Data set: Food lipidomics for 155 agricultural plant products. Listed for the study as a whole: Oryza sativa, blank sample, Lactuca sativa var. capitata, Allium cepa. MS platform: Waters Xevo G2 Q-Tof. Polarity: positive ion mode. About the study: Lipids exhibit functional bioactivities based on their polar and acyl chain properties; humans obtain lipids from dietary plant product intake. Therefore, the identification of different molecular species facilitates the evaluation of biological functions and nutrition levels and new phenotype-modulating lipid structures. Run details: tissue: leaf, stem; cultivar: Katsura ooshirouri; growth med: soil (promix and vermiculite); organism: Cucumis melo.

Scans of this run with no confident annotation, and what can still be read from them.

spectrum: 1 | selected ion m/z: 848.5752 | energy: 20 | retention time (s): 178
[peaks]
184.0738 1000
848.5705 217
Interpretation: Likely the lipid PC 40:7;O (C48H82NO9P, [M+H]+). Estimated probability 0.90.
Peak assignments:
  184.0738 C5H15NO4P+
  848.5705 C48H83NO9P+ (precursor)

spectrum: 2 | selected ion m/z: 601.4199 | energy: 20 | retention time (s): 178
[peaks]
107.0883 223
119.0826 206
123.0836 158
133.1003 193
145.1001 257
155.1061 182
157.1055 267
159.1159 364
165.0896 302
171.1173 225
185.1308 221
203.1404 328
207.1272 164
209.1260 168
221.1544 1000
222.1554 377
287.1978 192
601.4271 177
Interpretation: Ion formula C40H57O4+; adduct and structure open. A better scan would help confirm this. Some main peaks are unassigned, so the spectrum may be mixed.

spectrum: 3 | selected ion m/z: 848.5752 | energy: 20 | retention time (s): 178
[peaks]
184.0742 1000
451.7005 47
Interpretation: Likely the lipid PC 40:7;O (C48H82NO9P, [M+H]+). A better scan would help confirm this. Estimated probability 0.84.
Peak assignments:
  184.0742 C5H15NO4P+

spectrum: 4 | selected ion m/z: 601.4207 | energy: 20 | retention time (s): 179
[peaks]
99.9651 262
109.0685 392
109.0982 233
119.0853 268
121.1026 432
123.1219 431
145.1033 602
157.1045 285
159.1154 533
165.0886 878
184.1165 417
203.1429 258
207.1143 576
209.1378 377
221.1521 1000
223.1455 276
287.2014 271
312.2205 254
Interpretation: Ion formula C40H57O4+; adduct and structure open. A better scan would help confirm this. Some main peaks are unassigned, so the spectrum may be mixed.

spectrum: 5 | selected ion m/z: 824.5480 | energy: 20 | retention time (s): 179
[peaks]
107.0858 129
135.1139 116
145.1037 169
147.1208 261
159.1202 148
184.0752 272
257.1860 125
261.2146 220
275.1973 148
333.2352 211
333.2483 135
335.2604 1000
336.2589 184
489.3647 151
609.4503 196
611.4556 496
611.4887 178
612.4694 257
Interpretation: Fragments with one fitting formula: 107.0858 C8H11+.

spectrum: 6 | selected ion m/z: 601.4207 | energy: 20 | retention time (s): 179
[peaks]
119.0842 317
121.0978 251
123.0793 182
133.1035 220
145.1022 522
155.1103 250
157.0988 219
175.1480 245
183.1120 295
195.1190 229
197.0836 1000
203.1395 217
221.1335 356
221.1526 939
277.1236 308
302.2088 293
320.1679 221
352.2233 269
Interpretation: Ion formula C40H57O4+; adduct and structure open. A better scan would help confirm this. Some main peaks are unassigned, so the spectrum may be mixed.

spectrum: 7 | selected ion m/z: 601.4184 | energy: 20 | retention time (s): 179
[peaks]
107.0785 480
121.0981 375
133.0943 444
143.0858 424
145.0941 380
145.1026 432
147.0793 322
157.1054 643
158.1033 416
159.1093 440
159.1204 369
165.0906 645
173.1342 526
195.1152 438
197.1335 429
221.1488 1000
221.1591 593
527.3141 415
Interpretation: Fragments with one fitting formula: 143.0858 C11H11+.

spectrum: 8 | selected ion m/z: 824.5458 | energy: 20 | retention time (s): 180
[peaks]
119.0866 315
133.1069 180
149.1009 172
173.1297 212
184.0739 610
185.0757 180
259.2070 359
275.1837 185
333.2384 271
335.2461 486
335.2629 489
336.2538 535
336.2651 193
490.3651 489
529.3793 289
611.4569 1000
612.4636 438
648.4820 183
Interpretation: No annotation.

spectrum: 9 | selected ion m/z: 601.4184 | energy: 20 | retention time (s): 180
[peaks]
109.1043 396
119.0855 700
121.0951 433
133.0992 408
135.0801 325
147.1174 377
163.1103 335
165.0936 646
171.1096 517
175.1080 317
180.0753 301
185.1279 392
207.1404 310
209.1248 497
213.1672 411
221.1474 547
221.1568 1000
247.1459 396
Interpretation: Best ion formula, uncertain: C35H57N2O6+.

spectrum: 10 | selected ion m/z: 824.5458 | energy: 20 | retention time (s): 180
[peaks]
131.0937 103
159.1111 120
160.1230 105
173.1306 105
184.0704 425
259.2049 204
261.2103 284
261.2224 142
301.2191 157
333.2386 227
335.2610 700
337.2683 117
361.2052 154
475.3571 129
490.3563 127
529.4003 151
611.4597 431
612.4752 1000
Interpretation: Unassigned.

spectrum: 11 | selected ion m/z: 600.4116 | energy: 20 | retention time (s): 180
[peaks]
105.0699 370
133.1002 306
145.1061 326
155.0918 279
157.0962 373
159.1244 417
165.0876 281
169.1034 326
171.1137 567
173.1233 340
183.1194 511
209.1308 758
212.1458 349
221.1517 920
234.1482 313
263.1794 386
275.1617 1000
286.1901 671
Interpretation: Fragments with one fitting formula: 105.0699 C8H9+.

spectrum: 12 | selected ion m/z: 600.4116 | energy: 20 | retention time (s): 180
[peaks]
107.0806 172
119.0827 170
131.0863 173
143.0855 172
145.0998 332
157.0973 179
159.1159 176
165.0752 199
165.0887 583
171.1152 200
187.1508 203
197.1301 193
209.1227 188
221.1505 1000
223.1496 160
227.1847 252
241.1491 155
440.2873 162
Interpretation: Fragments with one fitting formula: 157.0973 C7H13N2O2+, 143.0855 C11H11+, 131.0863 C10H11+.

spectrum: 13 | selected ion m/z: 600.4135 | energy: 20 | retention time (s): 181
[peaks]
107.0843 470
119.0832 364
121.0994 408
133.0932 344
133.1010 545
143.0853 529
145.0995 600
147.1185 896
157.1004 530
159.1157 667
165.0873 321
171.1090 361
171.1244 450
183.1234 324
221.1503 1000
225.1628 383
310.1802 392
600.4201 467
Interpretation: Fragments with one fitting formula: 157.1004 C12H13+, 143.0853 C11H11+, 133.1010 C10H13+.

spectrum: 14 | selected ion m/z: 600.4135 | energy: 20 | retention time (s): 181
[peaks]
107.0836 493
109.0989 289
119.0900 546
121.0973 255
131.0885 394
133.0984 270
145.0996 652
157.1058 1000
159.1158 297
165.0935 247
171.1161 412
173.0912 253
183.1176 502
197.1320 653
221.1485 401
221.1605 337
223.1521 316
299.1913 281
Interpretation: Fragments with one fitting formula: 173.0912 C7H13N2O3+, 171.1161 C13H15+.

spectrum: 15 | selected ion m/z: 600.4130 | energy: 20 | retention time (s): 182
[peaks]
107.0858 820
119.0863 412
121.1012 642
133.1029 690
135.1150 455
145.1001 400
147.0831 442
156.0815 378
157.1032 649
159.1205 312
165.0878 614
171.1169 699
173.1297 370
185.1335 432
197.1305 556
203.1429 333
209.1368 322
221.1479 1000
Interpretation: Fragments with one fitting formula: 171.1169 C13H15+, 156.0815 C11H10N+, 119.0863 C9H11+, 107.0858 C8H11+.

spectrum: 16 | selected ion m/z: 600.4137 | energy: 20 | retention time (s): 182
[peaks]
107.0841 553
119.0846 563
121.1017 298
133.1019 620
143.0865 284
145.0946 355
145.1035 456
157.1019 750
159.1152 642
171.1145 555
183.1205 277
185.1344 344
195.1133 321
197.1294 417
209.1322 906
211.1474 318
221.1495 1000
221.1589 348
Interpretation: Fragments with one fitting formula: 157.1019 C12H13+, 133.1019 C10H13+.

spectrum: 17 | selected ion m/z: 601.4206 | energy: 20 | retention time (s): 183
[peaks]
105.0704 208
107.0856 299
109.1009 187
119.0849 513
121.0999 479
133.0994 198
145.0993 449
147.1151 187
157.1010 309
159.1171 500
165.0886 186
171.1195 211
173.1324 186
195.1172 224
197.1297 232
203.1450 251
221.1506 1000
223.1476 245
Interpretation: Ion formula C40H57O4+; adduct and structure open. A better scan would help confirm this.

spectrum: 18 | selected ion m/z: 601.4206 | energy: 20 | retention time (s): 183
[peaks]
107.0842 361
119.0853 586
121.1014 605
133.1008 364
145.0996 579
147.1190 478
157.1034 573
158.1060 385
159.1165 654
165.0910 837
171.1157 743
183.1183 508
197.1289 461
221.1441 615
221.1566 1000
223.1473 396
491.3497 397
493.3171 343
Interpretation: Ion formula C40H57O4+; adduct and structure open. A better scan would help confirm this. Some main peaks are unassigned, so the spectrum may be mixed.

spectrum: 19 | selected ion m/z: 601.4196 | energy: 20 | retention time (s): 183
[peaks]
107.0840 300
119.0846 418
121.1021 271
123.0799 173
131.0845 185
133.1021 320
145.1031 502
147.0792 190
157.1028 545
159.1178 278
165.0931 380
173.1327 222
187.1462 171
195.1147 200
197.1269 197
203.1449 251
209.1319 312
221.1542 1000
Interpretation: Ion formula C40H57O4+; adduct and structure open. A better scan would help confirm this.

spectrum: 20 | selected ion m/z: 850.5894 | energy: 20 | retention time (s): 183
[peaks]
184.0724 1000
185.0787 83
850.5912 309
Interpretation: Likely the lipid PC 40:6;O (C48H84NO9P, [M+H]+). A better scan would help confirm this. Estimated probability 0.78.
Peak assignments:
  184.0724 C5H15NO4P+
  850.5912 C48H85NO9P+ (precursor)

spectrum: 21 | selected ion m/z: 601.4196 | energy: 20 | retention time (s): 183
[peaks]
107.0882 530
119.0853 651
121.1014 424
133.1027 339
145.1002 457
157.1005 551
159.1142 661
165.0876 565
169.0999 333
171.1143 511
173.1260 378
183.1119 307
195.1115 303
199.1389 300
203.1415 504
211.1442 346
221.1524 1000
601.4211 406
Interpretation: Ion formula C40H57O4+; adduct and structure open. A better scan would help confirm this. Some main peaks are unassigned, so the spectrum may be mixed.

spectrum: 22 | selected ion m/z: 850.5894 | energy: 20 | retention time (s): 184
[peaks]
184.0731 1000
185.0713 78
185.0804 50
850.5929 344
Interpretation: Likely the lipid PC 40:6;O (C48H84NO9P, [M+H]+). Estimated probability 0.84.
Peak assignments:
  184.0731 C5H15NO4P+
  185.0804 C9H13O4+
  850.5929 C48H85NO9P+ (precursor)

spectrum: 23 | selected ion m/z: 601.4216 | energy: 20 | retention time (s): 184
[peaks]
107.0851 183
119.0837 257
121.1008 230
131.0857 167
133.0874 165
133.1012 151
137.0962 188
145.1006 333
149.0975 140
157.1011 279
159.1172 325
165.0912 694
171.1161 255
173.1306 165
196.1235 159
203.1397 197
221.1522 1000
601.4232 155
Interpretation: Ion formula C40H57O4+; adduct and structure open. Likely class: Prenol lipids. Estimated probability 1.00.
Peak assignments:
  107.0851 C8H11+
  131.0857 C10H11+
  133.1012 C10H13+
  137.0962 C9H13O+
  145.1006 C11H13+
  157.1011 C12H13+
  159.1172 C12H15+
  165.0912 C10H13O2+
  171.1161 C13H15+
  601.4232 C40H57O4+ (precursor)

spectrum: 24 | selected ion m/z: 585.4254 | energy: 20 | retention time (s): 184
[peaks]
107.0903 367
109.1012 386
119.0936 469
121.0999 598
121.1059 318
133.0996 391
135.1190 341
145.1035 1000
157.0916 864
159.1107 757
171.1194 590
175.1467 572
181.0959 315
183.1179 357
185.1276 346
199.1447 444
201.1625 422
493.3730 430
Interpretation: Ion formula C40H57O3+; adduct and structure open. A better scan would help confirm this. Some main peaks are unassigned, so the spectrum may be mixed.

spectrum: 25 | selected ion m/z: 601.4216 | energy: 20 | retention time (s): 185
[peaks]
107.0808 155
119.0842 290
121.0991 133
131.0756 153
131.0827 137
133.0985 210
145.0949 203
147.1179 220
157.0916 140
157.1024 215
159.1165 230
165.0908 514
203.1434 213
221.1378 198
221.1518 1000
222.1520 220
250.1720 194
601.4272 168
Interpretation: Ion formula C40H57O4+; adduct and structure open. A better scan would help confirm this.
